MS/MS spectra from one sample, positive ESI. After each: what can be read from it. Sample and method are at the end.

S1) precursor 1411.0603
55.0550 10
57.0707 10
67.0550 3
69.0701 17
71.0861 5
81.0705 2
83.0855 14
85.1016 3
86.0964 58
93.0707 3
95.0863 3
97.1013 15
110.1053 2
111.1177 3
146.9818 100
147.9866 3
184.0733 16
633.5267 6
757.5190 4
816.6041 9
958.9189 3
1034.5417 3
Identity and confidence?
Fragments with one fitting formula: 97.1013 C7H13+, 86.0964 C5H12N+, 83.0855 C6H11+, 69.0701 C5H9+, 57.0707 C4H9+, 55.0550 C4H7+. RT 351 s.

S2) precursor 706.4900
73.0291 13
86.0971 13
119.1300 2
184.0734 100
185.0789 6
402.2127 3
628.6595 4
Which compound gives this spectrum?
Fragments with one fitting formula: 86.0971 C5H12N+, 73.0291 C3H5O2+. RT 458 s.

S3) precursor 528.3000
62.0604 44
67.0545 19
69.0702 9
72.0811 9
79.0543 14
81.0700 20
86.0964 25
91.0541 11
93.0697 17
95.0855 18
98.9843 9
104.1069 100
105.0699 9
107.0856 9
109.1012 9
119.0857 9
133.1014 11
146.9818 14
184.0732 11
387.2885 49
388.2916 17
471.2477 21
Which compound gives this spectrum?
Fragments with one fitting formula: 133.1014 C10H13+, 119.0857 C9H11+, 109.1012 C8H13+, 107.0856 C8H11+, 105.0699 C8H9+, 104.1069 C5H14NO+, 95.0855 C7H11+, 93.0697 C7H9+, 91.0541 C7H7+, 86.0964 C5H12N+, 81.0700 C6H9+, 79.0543 C6H7+, 72.0811 C4H10N+, 69.0702 C5H9+, 67.0545 C5H7+, 62.0604 C2H8NO+. Often a marker: 104.1069 (choline); isomers are possible. RT 305 s.

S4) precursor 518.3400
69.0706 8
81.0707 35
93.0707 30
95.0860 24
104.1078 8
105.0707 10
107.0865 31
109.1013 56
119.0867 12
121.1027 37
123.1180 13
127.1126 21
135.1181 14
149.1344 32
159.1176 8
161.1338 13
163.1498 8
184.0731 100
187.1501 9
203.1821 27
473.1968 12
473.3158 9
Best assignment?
Fragments with one fitting formula: 159.1176 C12H15+, 127.1126 C8H15O+, 109.1013 C8H13+, 107.0865 C8H11+, 105.0707 C8H9+, 104.1078 C5H14NO+, 95.0860 C7H11+, 93.0707 C7H9+, 81.0707 C6H9+, 69.0706 C5H9+. RT 239 s.

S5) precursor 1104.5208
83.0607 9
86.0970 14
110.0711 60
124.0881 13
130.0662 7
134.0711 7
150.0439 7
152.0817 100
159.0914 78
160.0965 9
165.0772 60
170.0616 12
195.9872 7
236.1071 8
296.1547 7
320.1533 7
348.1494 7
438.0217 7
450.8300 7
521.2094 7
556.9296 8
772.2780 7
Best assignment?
Fragments with one fitting formula: 159.0914 C10H11N2+, 86.0970 C5H12N+, 83.0607 C4H7N2+. Often a marker: 159.0914 (tryptophan immonium); isomers are possible. RT 161 s.

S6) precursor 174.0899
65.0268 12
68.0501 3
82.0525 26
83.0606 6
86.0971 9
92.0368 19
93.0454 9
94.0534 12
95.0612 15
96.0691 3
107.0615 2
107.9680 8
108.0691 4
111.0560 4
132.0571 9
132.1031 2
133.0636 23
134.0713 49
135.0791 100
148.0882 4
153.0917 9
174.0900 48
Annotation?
Fragments with one fitting formula: 95.0612 C5H7N2+, 86.0971 C5H12N+. RT 451 s.

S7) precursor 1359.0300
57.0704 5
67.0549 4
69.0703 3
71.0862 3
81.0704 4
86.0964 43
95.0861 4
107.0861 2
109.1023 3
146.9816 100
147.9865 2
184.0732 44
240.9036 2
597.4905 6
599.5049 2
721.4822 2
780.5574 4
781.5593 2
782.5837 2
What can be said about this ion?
Fragments with one fitting formula: 86.0964 C5H12N+, 57.0704 C4H9+. RT 353 s.

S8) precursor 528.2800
76.0400 19 C2H6NO2+
95.0861 4
107.0861 10 C8H11+
109.1020 4 C8H13+
123.1179 4
133.1027 5
135.1180 6
147.1186 4
149.1339 5
158.0834 5
161.1332 4
175.1497 5
201.1649 4 C15H21+
213.1669 5
215.1823 5
229.1976 6
271.2082 7
289.2161 20 C19H29O2+
299.2033 5
321.2561 21
339.2690 24
414.2997 100
Annotation?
Tentative composition C24H43NNaO10+. Another ion of the same compound would help confirm this. RT 236 s.

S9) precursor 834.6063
60.0815 3
86.0963 20 C5H12N+
104.1068 6 C5H14NO+
124.9997 5 C2H6O4P+
146.9817 11
184.0733 100 C5H15NO4P+
185.0769 5
Best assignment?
Tentatively the lipid PC 40:6 (C48H84NO8P, [M+H]+). A better scan would help confirm this. RT 298 s.

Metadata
Sample origin: Homo sapiens
Instrument: Q Exactive
Preparation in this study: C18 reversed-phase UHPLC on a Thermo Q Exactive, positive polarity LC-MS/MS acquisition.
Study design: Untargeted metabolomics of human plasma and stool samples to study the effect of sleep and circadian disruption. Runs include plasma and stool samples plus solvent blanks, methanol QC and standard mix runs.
Method: C18 RP-UHPLC, positive mode, Q Exactive
Material: blood plasma
Dataset: ONR HumanStudy
Accession: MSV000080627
